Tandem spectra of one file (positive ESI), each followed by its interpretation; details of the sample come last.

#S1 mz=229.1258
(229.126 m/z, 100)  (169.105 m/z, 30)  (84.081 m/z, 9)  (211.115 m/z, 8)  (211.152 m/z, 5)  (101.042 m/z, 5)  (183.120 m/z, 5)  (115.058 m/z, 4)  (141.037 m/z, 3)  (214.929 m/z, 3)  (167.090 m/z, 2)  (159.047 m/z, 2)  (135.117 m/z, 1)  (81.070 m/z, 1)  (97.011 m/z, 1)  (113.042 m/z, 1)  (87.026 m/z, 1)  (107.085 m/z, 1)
Losses from the precursor: H2O to 211.115, CH2O2 to 183.120, C2H4O2 to 169.105. Retention 45 s.

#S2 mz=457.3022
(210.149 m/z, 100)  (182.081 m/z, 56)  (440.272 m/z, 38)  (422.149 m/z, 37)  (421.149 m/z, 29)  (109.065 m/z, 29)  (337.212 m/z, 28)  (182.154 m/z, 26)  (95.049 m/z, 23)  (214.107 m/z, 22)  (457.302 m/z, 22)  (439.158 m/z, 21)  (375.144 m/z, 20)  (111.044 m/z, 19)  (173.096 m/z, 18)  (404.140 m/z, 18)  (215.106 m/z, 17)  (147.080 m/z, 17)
Fragments with one fitting formula: 147.080 C10H11O+, 111.044 C6H7O2+, 109.065 C7H9O+, 95.049 C6H7O+. Retention 256 s.

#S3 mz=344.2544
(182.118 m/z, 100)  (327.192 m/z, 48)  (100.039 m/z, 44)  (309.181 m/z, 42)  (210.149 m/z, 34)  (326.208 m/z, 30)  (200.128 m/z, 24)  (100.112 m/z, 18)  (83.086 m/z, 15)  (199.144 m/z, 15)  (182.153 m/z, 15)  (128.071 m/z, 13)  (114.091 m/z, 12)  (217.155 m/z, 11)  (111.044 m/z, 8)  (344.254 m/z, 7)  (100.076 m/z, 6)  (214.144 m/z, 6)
Ion formula probably C17H34N3O4+. Retention 202 s.
Peak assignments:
- 83.086 = C6H11+
- 100.039 = C4H6NO2+
- 100.076 = C5H10NO+
- 100.112 = C6H14N+
- 111.044 = C6H7O2+
- 114.091 = C6H12NO+
- 128.071 = C6H10NO2+
- 182.118 = C10H16NO2+ (C7H18N2O2 lost)
- 182.153 = C11H20NO+ (C6H14N2O3 lost)
- 199.144 = C10H19N2O2+ (C7H15NO2 lost)
- 200.128 = C10H18NO3+ (C7H16N2O lost)
- 210.149 = C12H20NO2+ (C5H14N2O2 lost)
- 214.144 = C11H20NO3+ (C6H14N2O lost)
- 217.155 = C10H21N2O3+ (C7H13NO lost)
- 344.254 = C17H34N3O4+ (precursor)

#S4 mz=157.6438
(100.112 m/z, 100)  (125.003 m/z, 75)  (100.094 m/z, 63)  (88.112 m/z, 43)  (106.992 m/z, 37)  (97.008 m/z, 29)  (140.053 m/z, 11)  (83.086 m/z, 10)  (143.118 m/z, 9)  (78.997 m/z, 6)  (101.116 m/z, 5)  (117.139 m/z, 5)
Unknown. Retention 280 s.

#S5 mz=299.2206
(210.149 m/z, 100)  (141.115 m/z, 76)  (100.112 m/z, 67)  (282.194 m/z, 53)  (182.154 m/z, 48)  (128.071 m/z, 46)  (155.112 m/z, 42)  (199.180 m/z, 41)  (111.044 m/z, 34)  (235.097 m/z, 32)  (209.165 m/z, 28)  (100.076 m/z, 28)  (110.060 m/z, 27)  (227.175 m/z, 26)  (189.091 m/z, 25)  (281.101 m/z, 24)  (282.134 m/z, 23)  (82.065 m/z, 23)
Losses from the precursor: NH3 to 282.194. Fragments with one fitting formula: 111.044 C6H7O2+, 100.112 C6H14N+, 82.065 C5H8N+. Retention 272 s.

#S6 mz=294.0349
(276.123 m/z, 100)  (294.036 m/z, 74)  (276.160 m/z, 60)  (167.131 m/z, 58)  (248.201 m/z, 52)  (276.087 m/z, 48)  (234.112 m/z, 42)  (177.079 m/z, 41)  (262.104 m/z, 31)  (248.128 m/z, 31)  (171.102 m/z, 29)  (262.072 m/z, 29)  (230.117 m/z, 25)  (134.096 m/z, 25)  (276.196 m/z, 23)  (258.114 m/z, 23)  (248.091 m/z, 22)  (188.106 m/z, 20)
Unknown. Retention 252 s.

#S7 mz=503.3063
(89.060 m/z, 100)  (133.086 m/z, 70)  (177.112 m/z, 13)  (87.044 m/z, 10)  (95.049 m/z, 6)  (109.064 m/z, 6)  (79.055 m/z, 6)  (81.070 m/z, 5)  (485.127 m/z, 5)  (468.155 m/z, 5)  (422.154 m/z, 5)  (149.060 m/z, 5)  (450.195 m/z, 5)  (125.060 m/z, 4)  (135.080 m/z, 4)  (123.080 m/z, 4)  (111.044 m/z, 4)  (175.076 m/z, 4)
Likely undecaethylene glycol, OCCOCCOCCOCCOCCOCCOCCOCCOCCOCCOCCO (C22H46O12, [M+H]+). Retention 258 s.
Chance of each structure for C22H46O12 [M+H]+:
- undecaethylene glycol, OCCOCCOCCOCCOCCOCCOCCOCCOCCOCCOCCO, p=80%
- not listed, p=20%
Peak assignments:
- 79.055 = C6H7+
- 81.070 = C6H9+
- 87.044 = C4H7O2+
- 89.060 = C4H9O2+ from *CCOCCO
- 95.049 = C6H7O+
- 109.064 = C7H9O+
- 111.044 = C6H7O2+
- 125.060 = C7H9O2+
- 133.086 = C6H13O3+ from *CCOCCOCCO
- 135.080 = C9H11O+
- 149.060 = C9H9O2+
- 175.076 = C11H11O2+
- 177.112 = C8H17O4+ from *CCOCCOCCOCCO

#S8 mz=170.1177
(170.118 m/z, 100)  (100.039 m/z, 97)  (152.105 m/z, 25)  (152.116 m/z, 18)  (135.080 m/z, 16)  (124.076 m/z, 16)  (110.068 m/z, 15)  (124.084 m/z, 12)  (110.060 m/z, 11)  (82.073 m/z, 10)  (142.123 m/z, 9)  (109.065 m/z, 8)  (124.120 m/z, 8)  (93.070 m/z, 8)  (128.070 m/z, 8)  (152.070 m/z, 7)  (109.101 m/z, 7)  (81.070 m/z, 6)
Likely formula C9H15NO2 ([M+H]+, ion C9H16NO2+). Retention 297 s.
Peak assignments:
- 81.070 = C6H9+ (C3H7NO2 lost)
- 93.070 = C7H9+ (C2H7NO2 lost)
- 100.039 = C4H6NO2+ (C5H10 lost)
- 109.065 = C7H9O+ (C2H7NO lost)
- 109.101 = C8H13+ (CH3NO2 lost)
- 110.060 = C6H8NO+ (C3H8O lost)
- 124.076 = C7H10NO+ (C2H6O lost)
- 128.070 = C6H10NO2+ (C3H6 lost)
- 135.080 = C9H11O+ (H2O + NH3 lost)
- 142.123 = C8H16NO+ (CO lost)
- 170.118 = C9H16NO2+ (precursor)

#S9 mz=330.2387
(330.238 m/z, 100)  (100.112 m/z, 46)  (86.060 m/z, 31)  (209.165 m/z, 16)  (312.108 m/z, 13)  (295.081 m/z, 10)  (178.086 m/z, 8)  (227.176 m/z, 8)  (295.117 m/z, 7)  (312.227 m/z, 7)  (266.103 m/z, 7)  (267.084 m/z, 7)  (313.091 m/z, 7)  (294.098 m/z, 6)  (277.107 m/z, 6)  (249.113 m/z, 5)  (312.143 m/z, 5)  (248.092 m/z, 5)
Likely formula C16H31N3O4 ([M+H]+, ion C16H32N3O4+). This scan alone may not settle the call. Retention 148 s.
Peak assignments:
- 86.060 = C4H8NO+
- 100.112 = C6H14N+
- 178.086 = C10H12NO2+ (C6H20N2O2 lost)
- 209.165 = C12H21N2O+ (C4H11NO3 lost)
- 227.176 = C12H23N2O2+ (C4H9NO2 lost)
- 312.227 = C16H30N3O3+ (H2O lost)
- 330.238 = C16H32N3O4+ (precursor)

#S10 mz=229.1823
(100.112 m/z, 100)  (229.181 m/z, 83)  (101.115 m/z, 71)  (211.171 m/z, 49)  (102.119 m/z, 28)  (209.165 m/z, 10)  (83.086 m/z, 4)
Composition C12H23N2O2+; not identified further. What was isolated is the M+2 isotope of that ion. Retention 174 s.

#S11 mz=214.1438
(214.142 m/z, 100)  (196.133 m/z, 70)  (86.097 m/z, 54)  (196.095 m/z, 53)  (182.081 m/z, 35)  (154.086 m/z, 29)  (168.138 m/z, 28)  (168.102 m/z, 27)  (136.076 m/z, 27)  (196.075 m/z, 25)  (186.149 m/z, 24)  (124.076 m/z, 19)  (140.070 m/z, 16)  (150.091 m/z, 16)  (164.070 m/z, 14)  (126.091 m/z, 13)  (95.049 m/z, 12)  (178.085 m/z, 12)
Losses from the precursor: H2O to 196.133, CO to 186.149, CH2O2 to 168.138, C2H6O to 168.102. Fragments with one fitting formula: 168.138 C10H18NO+, 154.086 C8H12NO2+, 140.070 C7H10NO2+, 126.091 C7H12NO+, 124.076 C7H10NO+, 95.049 C6H7O+, 86.097 C5H12N+. Retention 184 s.

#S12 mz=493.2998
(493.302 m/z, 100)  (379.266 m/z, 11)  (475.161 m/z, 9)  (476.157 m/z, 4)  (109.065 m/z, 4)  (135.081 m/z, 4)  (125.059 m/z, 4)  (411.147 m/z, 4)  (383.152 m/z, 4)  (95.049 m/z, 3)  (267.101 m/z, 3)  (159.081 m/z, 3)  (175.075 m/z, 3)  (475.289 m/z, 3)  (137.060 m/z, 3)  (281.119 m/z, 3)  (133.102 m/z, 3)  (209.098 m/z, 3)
Likely formula C23H42N4O6 ([M+Na]+, ion C23H42N4NaO6+). This ion alone may not settle the call. Retention 251 s.
Peak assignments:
- 95.049 = C6H7O+
- 109.065 = C7H9O+
- 125.059 = C7H9O2+
- 133.102 = C10H13+
- 135.081 = C9H11O+
- 137.060 = C8H9O2+
- 159.081 = C11H11O+
- 175.075 = C11H11O2+
- 267.101 = C17H15O3+
- 475.289 = C23H40N4NaO5+ (H2O lost)
- 493.302 = C23H42N4NaO6+ (precursor)

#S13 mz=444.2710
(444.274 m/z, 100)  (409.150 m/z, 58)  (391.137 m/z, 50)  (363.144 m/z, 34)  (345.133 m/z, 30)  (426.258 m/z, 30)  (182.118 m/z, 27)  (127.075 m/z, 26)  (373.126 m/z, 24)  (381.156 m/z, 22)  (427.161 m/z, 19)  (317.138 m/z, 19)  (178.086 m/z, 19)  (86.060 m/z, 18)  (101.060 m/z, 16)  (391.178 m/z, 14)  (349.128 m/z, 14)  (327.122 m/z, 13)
Fragments with one fitting formula: 127.075 C7H11O2+, 101.060 C5H9O2+, 86.060 C4H8NO+. Retention 278 s.

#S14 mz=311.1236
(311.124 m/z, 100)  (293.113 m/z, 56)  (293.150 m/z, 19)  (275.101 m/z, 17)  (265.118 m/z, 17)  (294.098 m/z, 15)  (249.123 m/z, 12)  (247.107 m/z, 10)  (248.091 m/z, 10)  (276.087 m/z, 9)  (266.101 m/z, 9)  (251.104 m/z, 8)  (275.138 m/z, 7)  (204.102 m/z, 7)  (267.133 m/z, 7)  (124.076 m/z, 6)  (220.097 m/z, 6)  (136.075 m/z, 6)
Likely formula C14H18N2O6 ([M+H]+, ion C14H19N2O6+). Retention 127 s.
Peak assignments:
- 124.076 = C7H10NO+ (C7H9NO5 lost)
- 136.075 = C8H10NO+ (C6H9NO5 lost)
- 204.102 = C12H14NO2+ (C2H5NO4 lost)
- 220.097 = C12H14NO3+ (C2H5NO3 lost)
- 248.091 = C13H14NO4+ (CH5NO2 lost)
- 249.123 = C13H17N2O3+ (CH2O3 lost)
- 265.118 = C13H17N2O4+ (CH2O2 lost)
- 276.087 = C14H14NO5+ (H2O + NH3 lost)
- 293.113 = C14H17N2O5+ (H2O lost)
- 294.098 = C14H16NO6+ (NH3 lost)
- 311.124 = C14H19N2O6+ (precursor)

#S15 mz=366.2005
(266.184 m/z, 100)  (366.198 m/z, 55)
Likely formula C16H29N3O5 ([M+Na]+, ion C16H29N3NaO5+). Retention 202 s.
Peak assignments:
- 266.184 = C12H25N3NaO2+ (C4H4O3 lost)
- 366.198 = C16H29N3NaO5+ (precursor)

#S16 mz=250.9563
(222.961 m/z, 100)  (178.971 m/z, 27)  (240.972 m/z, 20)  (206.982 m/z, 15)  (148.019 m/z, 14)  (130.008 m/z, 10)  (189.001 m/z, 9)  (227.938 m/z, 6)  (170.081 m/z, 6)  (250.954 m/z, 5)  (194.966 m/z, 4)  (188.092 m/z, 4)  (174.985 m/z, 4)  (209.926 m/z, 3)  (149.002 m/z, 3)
Likely inorganic or metal-containing ion. Retention 50 s.

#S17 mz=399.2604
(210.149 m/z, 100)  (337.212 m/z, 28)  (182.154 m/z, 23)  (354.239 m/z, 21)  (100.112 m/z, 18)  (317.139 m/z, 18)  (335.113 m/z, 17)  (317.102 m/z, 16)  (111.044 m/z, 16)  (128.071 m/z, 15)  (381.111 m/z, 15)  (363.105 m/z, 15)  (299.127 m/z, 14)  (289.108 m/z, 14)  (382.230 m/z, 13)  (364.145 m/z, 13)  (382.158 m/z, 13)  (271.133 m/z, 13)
Likely formula C19H34N4O5 ([M+H]+, ion C19H35N4O5+). Retention 243 s.
Peak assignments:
- 100.112 = C6H14N+
- 111.044 = C6H7O2+
- 128.071 = C6H10NO2+
- 182.154 = C11H20NO+
- 210.149 = C12H20NO2+ (C7H15N3O3 lost)
- 337.212 = C18H29N2O4+ (CH6N2O lost)
- 354.239 = C18H32N3O4+ (CH3NO lost)

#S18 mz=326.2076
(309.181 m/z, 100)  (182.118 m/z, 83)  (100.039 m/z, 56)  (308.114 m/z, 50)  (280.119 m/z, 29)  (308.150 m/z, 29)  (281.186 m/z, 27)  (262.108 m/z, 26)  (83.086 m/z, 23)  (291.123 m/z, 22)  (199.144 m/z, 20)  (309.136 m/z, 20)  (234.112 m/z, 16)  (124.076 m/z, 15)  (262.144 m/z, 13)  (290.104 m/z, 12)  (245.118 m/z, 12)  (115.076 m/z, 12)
Losses from the precursor: NH3 to 309.181, CH3NO to 281.186. Ranked ion formulas (unconfirmed): C16H28N3O4+, score 0.95. If right, neutral C16H27N3O4, [M+H]+. If C16H28N3O4+: fragment formulas: 309.181 C16H25N2O4+, 281.186 C15H25N2O3+, 262.144 C15H20NO3+, 234.112 C13H16NO3+, 199.144 C10H19N2O2+, 182.118 C10H16NO2+, 124.076 C7H10NO+, 115.076 C6H11O2+, 100.039 C4H6NO2+, 83.086 C6H11+. Retention 245 s.

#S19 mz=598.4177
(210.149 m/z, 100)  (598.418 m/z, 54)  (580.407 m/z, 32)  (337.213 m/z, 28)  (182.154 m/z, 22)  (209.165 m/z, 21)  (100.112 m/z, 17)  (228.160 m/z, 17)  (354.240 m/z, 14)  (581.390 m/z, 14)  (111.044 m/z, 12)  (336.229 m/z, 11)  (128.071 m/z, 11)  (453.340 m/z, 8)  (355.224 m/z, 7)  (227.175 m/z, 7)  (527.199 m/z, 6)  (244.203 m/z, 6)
Likely formula C30H55N5O7 ([M+H]+, ion C30H56N5O7+). Retention 296 s.
Peak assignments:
- 100.112 = C6H14N+
- 111.044 = C6H7O2+
- 128.071 = C6H10NO2+
- 182.154 = C11H20NO+
- 209.165 = C12H21N2O+
- 210.149 = C12H20NO2+
- 227.175 = C12H23N2O2+
- 228.160 = C12H22NO3+
- 336.229 = C18H30N3O3+
- 337.213 = C18H29N2O4+
- 580.407 = C30H54N5O6+ (H2O lost)
- 581.390 = C30H53N4O7+ (NH3 lost)
- 598.418 = C30H56N5O7+ (precursor)

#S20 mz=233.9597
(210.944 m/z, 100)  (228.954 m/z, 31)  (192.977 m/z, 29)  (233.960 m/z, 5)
Likely inorganic or metal-containing ion. Retention 46 s.

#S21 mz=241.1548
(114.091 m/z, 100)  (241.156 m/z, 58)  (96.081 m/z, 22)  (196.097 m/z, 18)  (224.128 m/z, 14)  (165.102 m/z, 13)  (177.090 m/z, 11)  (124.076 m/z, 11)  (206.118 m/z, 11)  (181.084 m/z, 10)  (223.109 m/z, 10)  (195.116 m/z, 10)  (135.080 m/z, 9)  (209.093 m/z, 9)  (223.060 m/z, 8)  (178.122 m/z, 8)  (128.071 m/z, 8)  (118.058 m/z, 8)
Losses from the precursor: NH3 to 224.128, H2O + NH3 to 206.118, C2H7N to 196.097. Ranked ion formulas (unconfirmed): C12H21N2O3+, score 0.86. If right, neutral C12H20N2O3, [M+H]+. If C12H21N2O3+: fragments: 224.128 C12H18NO3+, 206.118 C12H16NO2+, 196.097 C10H14NO3+, 178.122 C11H16NO+, 177.090 C11H13O2+, 165.102 C9H13N2O+, 135.080 C9H11O+, 128.071 C6H10NO2+, 124.076 C7H10NO+, 114.091 C6H12NO+, 96.081 C6H10N+. Retention 170 s.

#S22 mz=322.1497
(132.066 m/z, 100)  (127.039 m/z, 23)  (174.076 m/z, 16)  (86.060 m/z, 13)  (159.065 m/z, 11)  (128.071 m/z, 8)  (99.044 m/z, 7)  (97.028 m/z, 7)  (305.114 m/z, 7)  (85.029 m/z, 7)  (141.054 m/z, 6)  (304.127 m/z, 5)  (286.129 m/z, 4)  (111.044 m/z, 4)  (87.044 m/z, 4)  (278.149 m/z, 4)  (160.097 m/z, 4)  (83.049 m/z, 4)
Ion formula probably C13H24NO8+. The call may need more than this one scan. Retention 54 s.
Peak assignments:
- 85.029 = C4H5O2+
- 86.060 = C4H8NO+
- 87.044 = C4H7O2+
- 97.028 = C5H5O2+
- 99.044 = C5H7O2+
- 111.044 = C6H7O2+
- 127.039 = C6H7O3+ (C7H17NO5 lost)
- 128.071 = C6H10NO2+ (C7H14O6 lost)
- 132.066 = C5H10NO3+ (C8H14O5 lost)
- 141.054 = C7H9O3+ (C6H15NO5 lost)
- 159.065 = C7H11O4+ (C6H13NO4 lost)
- 174.076 = C7H12NO4+ (C6H12O4 lost)
- 286.129 = C13H20NO6+ (2 H2O lost)

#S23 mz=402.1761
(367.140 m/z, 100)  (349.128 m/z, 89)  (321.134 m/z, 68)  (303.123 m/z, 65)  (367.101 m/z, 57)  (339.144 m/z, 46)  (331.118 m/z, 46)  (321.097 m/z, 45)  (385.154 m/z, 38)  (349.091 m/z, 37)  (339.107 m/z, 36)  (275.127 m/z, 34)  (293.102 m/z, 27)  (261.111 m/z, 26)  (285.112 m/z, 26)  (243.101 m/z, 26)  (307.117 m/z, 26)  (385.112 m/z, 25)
Losses from the precursor: H2O + NH3 to 367.140. Ranked ion formulas (unconfirmed): C18H28NO9+, score 0.83. If right, neutral C18H24O9, [M+NH4]+. If C18H28NO9+: main product ions: 367.140 C18H23O8+, 349.128 C18H21O7+, 339.144 C17H23O7+, 339.107 C16H19O8+, 331.118 C18H19O6+, 321.134 C17H21O6+, 321.097 C16H17O7+, 307.117 C16H19O6+, 303.123 C17H19O5+, 293.102 C15H17O6+, 285.112 C17H17O4+, 261.111 C15H17O4+, 243.101 C15H15O3+. Retention 232 s.

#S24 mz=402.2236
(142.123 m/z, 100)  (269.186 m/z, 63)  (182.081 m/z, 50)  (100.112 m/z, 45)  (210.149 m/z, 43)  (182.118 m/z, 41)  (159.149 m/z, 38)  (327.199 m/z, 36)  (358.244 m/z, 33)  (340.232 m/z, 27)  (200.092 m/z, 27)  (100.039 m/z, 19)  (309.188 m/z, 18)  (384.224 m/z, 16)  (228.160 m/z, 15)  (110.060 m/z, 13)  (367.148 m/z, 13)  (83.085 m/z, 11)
Fragments with one fitting formula: 159.149 C8H19N2O+, 142.123 C8H16NO+, 110.060 C6H8NO+, 100.112 C6H14N+, 100.039 C4H6NO2+. Ranked ion formulas (unconfirmed): C18H32N3O7+, score 0.35. Retention 213 s.

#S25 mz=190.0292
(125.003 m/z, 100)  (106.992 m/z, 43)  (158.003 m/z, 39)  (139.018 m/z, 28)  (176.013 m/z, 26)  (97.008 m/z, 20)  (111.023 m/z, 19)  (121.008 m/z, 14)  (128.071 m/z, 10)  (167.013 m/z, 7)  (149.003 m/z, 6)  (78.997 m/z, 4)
Losses from the precursor: CH4O to 158.003. Retention 51 s.

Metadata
Source given for the study: environmental samples
Acquired on: Q Exactive
Preparation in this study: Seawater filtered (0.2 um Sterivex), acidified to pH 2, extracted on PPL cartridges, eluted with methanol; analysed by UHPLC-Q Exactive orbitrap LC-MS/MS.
Setting: dark incubation experiment
Material: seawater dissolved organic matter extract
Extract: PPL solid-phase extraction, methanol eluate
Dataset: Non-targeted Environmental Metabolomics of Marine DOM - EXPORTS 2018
